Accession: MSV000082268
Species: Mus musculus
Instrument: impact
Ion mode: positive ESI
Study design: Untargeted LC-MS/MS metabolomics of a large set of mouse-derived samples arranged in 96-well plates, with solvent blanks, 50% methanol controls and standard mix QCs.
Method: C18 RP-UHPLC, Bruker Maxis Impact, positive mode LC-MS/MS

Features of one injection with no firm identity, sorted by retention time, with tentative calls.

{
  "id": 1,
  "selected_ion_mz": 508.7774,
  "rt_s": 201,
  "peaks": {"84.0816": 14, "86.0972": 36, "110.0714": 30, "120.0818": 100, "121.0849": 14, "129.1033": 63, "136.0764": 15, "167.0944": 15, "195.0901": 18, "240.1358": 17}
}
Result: Small ions: 86.0972 C5H12N+, 84.0816 C5H10N+. Often a marker: 86.0972 (leucine or isoleucine immonium); isomers are possible.

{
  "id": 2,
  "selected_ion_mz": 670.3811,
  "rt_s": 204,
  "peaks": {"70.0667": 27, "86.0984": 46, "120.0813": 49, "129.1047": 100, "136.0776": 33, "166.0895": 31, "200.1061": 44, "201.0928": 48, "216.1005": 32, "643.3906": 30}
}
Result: Unknown.

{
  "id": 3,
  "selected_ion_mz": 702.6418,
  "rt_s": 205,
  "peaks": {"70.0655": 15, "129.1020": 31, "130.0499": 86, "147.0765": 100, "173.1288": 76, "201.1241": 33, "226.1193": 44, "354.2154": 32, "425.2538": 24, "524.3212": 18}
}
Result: Small ions: 70.0655 C4H8N+. Often a marker: 70.0655 (proline immonium); isomers are possible.

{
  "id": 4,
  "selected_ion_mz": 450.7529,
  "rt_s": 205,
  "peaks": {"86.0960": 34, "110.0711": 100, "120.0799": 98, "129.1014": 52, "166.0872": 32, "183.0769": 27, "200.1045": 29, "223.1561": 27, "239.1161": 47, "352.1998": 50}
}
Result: Small ions: 86.0960 C5H12N+. Often a marker: 86.0960 (leucine or isoleucine immonium); isomers are possible.

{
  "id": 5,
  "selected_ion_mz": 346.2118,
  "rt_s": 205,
  "peaks": {"70.0659": [10, "C4H8N+"], "72.0807": [9, "C4H10N+"], "86.0964": [25, "C5H12N+"], "110.0709": [30, "C5H8N3+"], "120.0809": 100, "129.1022": 43, "136.0751": [11, "C8H10NO+"], "157.1332": [10, "C8H17N2O+"], "180.1037": 35, "227.1152": 14}
}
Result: Tentative composition C14H28N5O5+. This spectrum alone may not be enough to confirm it.
Structure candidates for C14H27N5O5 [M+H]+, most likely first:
- CC(N)C(=O)NCC(=O)NC(C)C(=O)NC(CCCCN)C(=O)O (in silico) 0.10
- not listed 0.90

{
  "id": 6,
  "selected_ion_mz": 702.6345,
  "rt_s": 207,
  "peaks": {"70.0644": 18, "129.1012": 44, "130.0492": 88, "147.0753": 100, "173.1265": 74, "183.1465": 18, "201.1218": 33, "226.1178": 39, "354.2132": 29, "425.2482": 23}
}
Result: Small ions: 70.0644 C4H8N+. Often a marker: 70.0644 (proline immonium); isomers are possible.

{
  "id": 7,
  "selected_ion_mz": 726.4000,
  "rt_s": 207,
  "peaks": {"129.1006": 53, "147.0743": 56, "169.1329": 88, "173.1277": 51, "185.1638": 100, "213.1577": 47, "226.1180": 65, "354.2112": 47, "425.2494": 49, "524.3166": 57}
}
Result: Small ions: 147.0743 C5H11N2O3+.

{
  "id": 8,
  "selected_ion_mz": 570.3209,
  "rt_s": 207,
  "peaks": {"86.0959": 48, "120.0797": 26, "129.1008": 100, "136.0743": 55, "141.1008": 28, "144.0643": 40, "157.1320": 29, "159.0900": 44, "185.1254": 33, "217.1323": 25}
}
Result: Small ions: 86.0959 C5H12N+. Often a marker: 86.0959 (leucine or isoleucine immonium); isomers are possible.

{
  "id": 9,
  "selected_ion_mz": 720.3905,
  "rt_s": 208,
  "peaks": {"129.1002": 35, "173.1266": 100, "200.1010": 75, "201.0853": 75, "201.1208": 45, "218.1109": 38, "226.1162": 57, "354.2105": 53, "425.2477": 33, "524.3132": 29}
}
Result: No confident match or formula.

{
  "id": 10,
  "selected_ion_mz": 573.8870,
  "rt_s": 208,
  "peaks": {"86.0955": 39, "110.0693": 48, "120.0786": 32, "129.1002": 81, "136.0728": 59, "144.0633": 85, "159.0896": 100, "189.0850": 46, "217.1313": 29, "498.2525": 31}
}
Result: Small ions: 86.0955 C5H12N+. Often a marker: 86.0955 (leucine or isoleucine immonium); isomers are possible.

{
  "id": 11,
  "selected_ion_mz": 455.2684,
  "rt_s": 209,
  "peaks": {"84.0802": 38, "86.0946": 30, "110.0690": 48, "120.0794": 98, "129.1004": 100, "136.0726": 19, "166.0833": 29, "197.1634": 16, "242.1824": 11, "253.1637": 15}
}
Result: Small ions: 86.0946 C5H12N+, 84.0802 C5H10N+. Often a marker: 86.0946 (leucine or isoleucine immonium), 84.0802 (lysine or pipecolate immonium); isomers are possible.

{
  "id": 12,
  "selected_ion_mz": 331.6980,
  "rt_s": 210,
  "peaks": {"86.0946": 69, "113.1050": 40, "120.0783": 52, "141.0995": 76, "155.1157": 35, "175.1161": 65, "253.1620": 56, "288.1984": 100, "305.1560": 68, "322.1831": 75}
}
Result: Small ions: 86.0946 C5H12N+. Often a marker: 86.0946 (leucine or isoleucine immonium); isomers are possible.

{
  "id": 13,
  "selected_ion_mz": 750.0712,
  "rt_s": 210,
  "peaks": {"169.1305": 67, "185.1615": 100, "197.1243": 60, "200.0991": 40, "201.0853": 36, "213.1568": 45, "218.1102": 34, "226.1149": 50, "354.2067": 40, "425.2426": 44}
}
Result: Unassigned.

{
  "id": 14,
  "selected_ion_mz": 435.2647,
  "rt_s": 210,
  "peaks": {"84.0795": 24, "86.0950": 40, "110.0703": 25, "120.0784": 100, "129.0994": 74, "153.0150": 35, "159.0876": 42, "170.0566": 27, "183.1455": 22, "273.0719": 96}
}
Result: Small ions: 86.0950 C5H12N+, 84.0795 C5H10N+. Often a marker: 86.0950 (leucine or isoleucine immonium), 84.0795 (lysine or pipecolate immonium); isomers are possible.

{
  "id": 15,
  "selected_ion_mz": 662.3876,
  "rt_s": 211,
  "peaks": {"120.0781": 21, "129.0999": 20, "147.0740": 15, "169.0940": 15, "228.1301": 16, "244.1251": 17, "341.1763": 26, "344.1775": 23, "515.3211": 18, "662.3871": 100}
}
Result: Likely formula C30H53N7O8 ([M+Na]+, ion C30H53N7NaO8+). This ion alone may not settle the call.
